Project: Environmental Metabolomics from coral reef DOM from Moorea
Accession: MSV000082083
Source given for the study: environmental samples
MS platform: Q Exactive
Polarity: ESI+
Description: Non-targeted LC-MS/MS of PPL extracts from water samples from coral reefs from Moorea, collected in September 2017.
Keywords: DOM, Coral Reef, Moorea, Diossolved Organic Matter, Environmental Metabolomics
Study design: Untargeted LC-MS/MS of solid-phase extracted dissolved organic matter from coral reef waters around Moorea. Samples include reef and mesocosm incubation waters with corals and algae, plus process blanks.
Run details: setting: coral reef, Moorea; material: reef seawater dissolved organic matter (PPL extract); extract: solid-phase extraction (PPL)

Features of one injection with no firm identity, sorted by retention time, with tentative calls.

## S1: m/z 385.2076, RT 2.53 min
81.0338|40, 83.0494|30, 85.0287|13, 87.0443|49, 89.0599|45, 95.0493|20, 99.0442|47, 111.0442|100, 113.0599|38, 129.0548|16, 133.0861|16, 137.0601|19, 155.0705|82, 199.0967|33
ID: Ion C16H33O10+, likely [M+H]+ of C16H32O10; structure open. A better scan would help confirm this. Estimated probability 0.88.
Peak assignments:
81.0338 C5H5O+
83.0494 C5H7O+
85.0287 C4H5O2+
87.0443 C4H7O2+
89.0599 C4H9O2+
95.0493 C6H7O+
99.0442 C5H7O2+
111.0442 C6H7O2+
113.0599 C6H9O2+
129.0548 C6H9O3+
133.0861 C6H13O3+
137.0601 C8H9O2+
155.0705 C8H11O3+
199.0967 C10H15O4+

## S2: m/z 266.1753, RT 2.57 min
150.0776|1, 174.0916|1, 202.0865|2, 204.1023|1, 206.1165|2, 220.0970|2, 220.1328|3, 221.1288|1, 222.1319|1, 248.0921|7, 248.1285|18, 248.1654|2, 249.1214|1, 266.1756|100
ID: Ion formula probably C15H24NO3+.

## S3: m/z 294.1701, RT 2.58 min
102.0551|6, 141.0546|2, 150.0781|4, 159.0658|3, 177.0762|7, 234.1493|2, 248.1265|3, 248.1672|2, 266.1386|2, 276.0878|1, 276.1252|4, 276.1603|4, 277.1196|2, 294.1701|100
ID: Composition C16H24NO4+; not identified further. A better scan would help confirm this. Estimated probability 0.97.
Peak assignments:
102.0551 C4H8NO2+
141.0546 C7H9O3+
159.0658 C7H11O4+
234.1493 C14H20NO2+ (loss of C2H4O2)
266.1386 C14H20NO4+ (loss of C2H4)
276.1603 C16H22NO3+ (loss of H2O)
294.1701 C16H24NO4+ precursor
